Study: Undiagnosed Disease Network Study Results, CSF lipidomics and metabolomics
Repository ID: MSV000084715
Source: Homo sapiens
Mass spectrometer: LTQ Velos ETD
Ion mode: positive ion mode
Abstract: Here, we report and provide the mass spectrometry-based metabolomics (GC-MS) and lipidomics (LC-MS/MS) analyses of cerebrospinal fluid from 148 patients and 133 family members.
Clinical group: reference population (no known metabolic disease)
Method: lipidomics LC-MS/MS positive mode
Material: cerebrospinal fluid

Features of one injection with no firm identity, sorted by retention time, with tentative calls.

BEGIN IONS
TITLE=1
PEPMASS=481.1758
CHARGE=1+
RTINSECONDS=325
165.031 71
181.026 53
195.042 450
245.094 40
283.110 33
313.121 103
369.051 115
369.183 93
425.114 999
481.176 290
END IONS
Losses from the precursor: C4H8 to 425.114. Tentative formulas, best first: C20H35O9P2+, score 0.40; C25H31NaO6P+, score 0.16.

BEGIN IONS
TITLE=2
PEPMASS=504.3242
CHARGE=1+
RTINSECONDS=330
319.110 55 C17H20O4P+
375.173 999 C21H28O4P+
431.235 691 C25H36O4P+ (C4H11N lost)
487.298 211 C29H44O4P+ (NH3 lost)
END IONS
Tentative composition C29H47NO4P+.
Candidates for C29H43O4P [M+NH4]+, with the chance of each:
CC(C)(C)c1cc2c(c(C(C)(C)C)c1)OP(=O)(O)Oc1c(cc(C(C)(C)C)cc1C(C)(C)C)C2 0.47
not listed 0.53

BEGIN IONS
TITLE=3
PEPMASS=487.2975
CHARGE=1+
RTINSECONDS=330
319.110 189 C17H20O4P+
375.173 999 C21H28O4P+
431.235 151 C25H36O4P+ (C4H8 lost)
END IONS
[M+H]+ of C29H43O4P; best candidate, uncertain: CC(C)(C)c1cc2c(c(C(C)(C)C)c1)OP(=O)(O)Oc1c(cc(C(C)(C)C)cc1C(C)(C)C)C2. Likely class: Organic phosphoric acids and derivatives.
Candidates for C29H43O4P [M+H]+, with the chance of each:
CC(C)(C)c1cc2c(c(C(C)(C)C)c1)OP(=O)(O)Oc1c(cc(C(C)(C)C)cc1C(C)(C)C)C2 0.54
CC(C)(C)c1ccc2c(C(C)(C)C)c1Cc1c(C(C)(C)C)ccc(c1C(C)(C)C)OP(=O)(O)O2 0.04
COP1(=O)Oc2c(cc(C(C)(C)C)cc2C(C)(C)C)-c2cc(C(C)(C)C)cc(C(C)(C)C)c2O1 0.04
CC(C)(C)c1cc2c(c(C(C)(C)C)c1)Cc1c(cc(C(C)(C)C)cc1C(C)(C)C)OP(=O)(O)O2 0.04
not listed 0.34

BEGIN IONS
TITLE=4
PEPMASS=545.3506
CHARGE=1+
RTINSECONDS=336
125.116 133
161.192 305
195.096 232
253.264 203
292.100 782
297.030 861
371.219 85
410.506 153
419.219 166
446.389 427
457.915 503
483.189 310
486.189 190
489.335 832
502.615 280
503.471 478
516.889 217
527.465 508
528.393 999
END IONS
Tentative composition C31H50N2O4P+. This ion alone may not settle the call.

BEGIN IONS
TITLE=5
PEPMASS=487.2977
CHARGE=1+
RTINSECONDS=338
319.110 184 C17H20O4P+
375.173 999 C21H28O4P+
431.235 144 C25H36O4P+ (C4H8 lost)
END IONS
[M+H]+ of C29H43O4P; best candidate, uncertain: CC(C)(C)c1cc2c(c(C(C)(C)C)c1)OP(=O)(O)Oc1c(cc(C(C)(C)C)cc1C(C)(C)C)C2. Likely class: Organic phosphoric acids and derivatives.
Candidates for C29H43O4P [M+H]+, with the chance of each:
CC(C)(C)c1cc2c(c(C(C)(C)C)c1)OP(=O)(O)Oc1c(cc(C(C)(C)C)cc1C(C)(C)C)C2 0.54
CC(C)(C)c1ccc2c(C(C)(C)C)c1Cc1c(C(C)(C)C)ccc(c1C(C)(C)C)OP(=O)(O)O2 0.04
COP1(=O)Oc2c(cc(C(C)(C)C)cc2C(C)(C)C)-c2cc(C(C)(C)C)cc(C(C)(C)C)c2O1 0.04
CC(C)(C)c1cc2c(c(C(C)(C)C)c1)Cc1c(cc(C(C)(C)C)cc1C(C)(C)C)OP(=O)(O)O2 0.04
not listed 0.34

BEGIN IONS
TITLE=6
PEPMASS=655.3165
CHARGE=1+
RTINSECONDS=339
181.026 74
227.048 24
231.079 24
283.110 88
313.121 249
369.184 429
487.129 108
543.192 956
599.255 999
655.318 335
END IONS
Losses from the precursor: C4H8 to 599.255. Tentative formulas, best first: C33H53O9P2+, score 0.29.

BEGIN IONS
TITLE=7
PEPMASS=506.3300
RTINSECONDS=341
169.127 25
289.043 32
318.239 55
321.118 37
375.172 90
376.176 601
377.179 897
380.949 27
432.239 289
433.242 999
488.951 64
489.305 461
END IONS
Tentative composition C29H47NO4P+. The selected precursor is its M+2 isotope peak.

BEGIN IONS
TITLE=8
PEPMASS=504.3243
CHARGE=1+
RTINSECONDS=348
319.110 52 C17H20O4P+
375.173 999 C21H28O4P+
431.235 687 C25H36O4P+ (C4H11N lost)
487.298 190 C29H44O4P+ (NH3 lost)
END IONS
Tentative composition C29H47NO4P+.
Candidates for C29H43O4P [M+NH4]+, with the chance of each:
CC(C)(C)c1cc2c(c(C(C)(C)C)c1)OP(=O)(O)Oc1c(cc(C(C)(C)C)cc1C(C)(C)C)C2 0.47
not listed 0.53

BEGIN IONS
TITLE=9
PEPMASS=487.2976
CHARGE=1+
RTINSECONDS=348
319.110 191 C17H20O4P+
375.173 999 C21H28O4P+
431.235 142 C25H36O4P+ (C4H8 lost)
END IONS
[M+H]+ of C29H43O4P; best candidate, uncertain: CC(C)(C)c1cc2c(c(C(C)(C)C)c1)OP(=O)(O)Oc1c(cc(C(C)(C)C)cc1C(C)(C)C)C2. Likely class: Organic phosphoric acids and derivatives.
Candidates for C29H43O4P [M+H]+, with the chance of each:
CC(C)(C)c1cc2c(c(C(C)(C)C)c1)OP(=O)(O)Oc1c(cc(C(C)(C)C)cc1C(C)(C)C)C2 0.54
CC(C)(C)c1ccc2c(C(C)(C)C)c1Cc1c(C(C)(C)C)ccc(c1C(C)(C)C)OP(=O)(O)O2 0.04
COP1(=O)Oc2c(cc(C(C)(C)C)cc2C(C)(C)C)-c2cc(C(C)(C)C)cc(C(C)(C)C)c2O1 0.04
CC(C)(C)c1cc2c(c(C(C)(C)C)c1)Cc1c(cc(C(C)(C)C)cc1C(C)(C)C)OP(=O)(O)O2 0.04
not listed 0.34

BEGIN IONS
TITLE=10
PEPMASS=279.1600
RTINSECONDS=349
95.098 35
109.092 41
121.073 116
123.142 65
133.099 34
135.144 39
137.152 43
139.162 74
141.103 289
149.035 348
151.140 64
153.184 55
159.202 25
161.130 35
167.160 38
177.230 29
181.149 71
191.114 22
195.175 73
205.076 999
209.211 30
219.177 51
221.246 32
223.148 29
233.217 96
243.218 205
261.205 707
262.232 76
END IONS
Tentative composition C16H23O4+. A better scan would help confirm this. Much of the strong signal is not assigned to this ion.

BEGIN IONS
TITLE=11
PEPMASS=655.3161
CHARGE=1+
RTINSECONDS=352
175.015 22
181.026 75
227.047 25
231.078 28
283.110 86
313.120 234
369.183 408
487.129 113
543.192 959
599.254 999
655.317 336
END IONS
Losses from the precursor: C4H8 to 599.254. Tentative formulas, best first: C40H44N2NaO5+, score 0.25.

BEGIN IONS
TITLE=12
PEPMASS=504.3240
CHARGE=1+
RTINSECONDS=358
319.110 50 C17H20O4P+
375.173 999 C21H28O4P+
431.235 727 C25H36O4P+ (C4H11N lost)
487.298 211 C29H44O4P+ (NH3 lost)
END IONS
Tentative composition C29H47NO4P+.
Candidates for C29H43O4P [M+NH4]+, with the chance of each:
CC(C)(C)c1cc2c(c(C(C)(C)C)c1)OP(=O)(O)Oc1c(cc(C(C)(C)C)cc1C(C)(C)C)C2 0.47
not listed 0.53

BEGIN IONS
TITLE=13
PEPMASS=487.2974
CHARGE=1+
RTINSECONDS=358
319.110 191 C17H20O4P+
375.173 999 C21H28O4P+
431.235 145 C25H36O4P+ (C4H8 lost)
END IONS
[M+H]+ of C29H43O4P; best candidate, uncertain: CC(C)(C)c1cc2c(c(C(C)(C)C)c1)OP(=O)(O)Oc1c(cc(C(C)(C)C)cc1C(C)(C)C)C2.
Candidates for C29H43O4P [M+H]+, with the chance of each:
CC(C)(C)c1cc2c(c(C(C)(C)C)c1)OP(=O)(O)Oc1c(cc(C(C)(C)C)cc1C(C)(C)C)C2 0.54
CC(C)(C)c1ccc2c(C(C)(C)C)c1Cc1c(C(C)(C)C)ccc(c1C(C)(C)C)OP(=O)(O)O2 0.04
COP1(=O)Oc2c(cc(C(C)(C)C)cc2C(C)(C)C)-c2cc(C(C)(C)C)cc(C(C)(C)C)c2O1 0.04
CC(C)(C)c1cc2c(c(C(C)(C)C)c1)Cc1c(cc(C(C)(C)C)cc1C(C)(C)C)OP(=O)(O)O2 0.04
not listed 0.34

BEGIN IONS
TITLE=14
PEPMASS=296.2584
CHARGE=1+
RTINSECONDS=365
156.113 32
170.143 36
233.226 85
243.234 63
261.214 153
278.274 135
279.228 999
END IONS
Tentative composition C18H34NO2+.

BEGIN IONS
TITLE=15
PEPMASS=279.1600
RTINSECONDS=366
95.085 91 C7H11+
107.085 21
109.101 89 C8H13+
121.101 36
123.117 66 C9H15+
127.112 55 C8H15O+
135.117 59 C10H15+
137.133 27
149.024 999 C8H5O3+
149.133 43 C11H17+
151.148 26
167.143 35
223.169 27
233.227 22
243.211 36
261.148 30
261.222 147
262.225 24
279.159 151 precursor
END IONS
Likely formula C16H22O4 ([M+H]+, ion C16H23O4+). Likely class: Benzene and substituted derivatives.
Candidates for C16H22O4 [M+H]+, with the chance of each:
Dibutyl phthalate, CCCCOC(=O)c1ccccc1C(=O)OCCCC 0.30
Diisobutyl phthalate, CC(C)COC(=O)c1ccccc1C(=O)OCC(C)C 0.07
MEHP, CCCCC(CC)COC(=O)c1ccccc1C(=O)O 0.05
not listed 0.58

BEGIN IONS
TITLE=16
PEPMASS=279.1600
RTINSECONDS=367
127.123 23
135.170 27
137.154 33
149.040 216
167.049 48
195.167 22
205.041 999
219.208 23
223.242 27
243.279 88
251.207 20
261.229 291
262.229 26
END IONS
Composition C16H23O4+; not identified further. A better scan would help confirm this. Much of the strong signal is not assigned to this ion.

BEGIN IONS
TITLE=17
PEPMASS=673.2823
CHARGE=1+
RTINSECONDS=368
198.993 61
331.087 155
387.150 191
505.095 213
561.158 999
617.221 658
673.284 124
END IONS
Losses from the precursor: C4H8 to 617.221. Tentative formulas, best first: C33H46NaO13+, score 0.20.

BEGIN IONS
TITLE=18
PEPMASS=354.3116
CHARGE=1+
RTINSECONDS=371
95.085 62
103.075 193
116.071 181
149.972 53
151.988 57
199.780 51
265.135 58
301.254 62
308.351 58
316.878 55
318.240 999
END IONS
By mass alone: 116.071 C5H10NO2+, 103.075 C5H11O2+.

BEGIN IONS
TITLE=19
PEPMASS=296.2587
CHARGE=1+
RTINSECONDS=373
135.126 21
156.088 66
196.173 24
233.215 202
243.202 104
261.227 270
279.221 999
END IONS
Tentative composition C18H34NO2+.
